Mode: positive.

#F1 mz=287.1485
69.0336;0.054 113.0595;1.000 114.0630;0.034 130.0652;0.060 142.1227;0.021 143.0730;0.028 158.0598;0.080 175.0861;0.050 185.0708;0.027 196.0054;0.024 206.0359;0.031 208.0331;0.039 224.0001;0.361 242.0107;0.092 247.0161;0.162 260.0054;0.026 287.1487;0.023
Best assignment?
Tentatively C=C(C)C(=O)OCCOCCOCCOC(=O)C(=C)C (C14H22O6, [M+H]+). RT 1.3 min.
Chance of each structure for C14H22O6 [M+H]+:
  C=C(C)C(=O)OCCOCCOCCOC(=O)C(=C)C 0.64
  other 0.36
Peak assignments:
  287.1487 = C14H23O6+ precursor
  113.0595 = C6H9O2+ (C8H14O4 lost)
  69.0336 = C4H5O+

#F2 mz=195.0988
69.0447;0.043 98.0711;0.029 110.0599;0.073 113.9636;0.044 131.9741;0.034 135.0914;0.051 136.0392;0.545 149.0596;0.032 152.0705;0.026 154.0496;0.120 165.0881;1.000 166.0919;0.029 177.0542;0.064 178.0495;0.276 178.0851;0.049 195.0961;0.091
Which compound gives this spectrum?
Ion formula probably C9H16NaO3+. A better scan would help confirm this. RT 1.3 min.
Peak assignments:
  165.0881 = C8H14NaO2+ (CH2O lost)

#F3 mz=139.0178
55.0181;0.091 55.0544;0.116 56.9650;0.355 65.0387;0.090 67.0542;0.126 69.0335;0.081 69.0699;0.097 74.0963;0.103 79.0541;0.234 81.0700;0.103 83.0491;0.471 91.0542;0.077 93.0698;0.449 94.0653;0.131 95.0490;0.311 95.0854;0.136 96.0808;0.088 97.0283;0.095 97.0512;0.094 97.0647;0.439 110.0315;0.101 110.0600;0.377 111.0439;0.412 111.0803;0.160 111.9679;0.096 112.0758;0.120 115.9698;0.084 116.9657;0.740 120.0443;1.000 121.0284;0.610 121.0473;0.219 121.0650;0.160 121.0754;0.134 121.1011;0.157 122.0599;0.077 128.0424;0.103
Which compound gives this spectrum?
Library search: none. No formula scored well. By mass alone: 65.0387 C5H5+, 55.0544 C4H7+. RT 1.3 min.

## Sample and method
Species: Alternaria
Instrument: Q Exactive
Preparation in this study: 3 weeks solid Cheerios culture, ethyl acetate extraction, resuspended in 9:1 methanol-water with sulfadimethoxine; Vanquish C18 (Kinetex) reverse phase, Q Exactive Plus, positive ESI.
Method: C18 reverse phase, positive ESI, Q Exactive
Extract: ethyl acetate
Material: fungal culture extract
Time: 3 weeks
Study: Chemical and Genetic Fungal Diversity
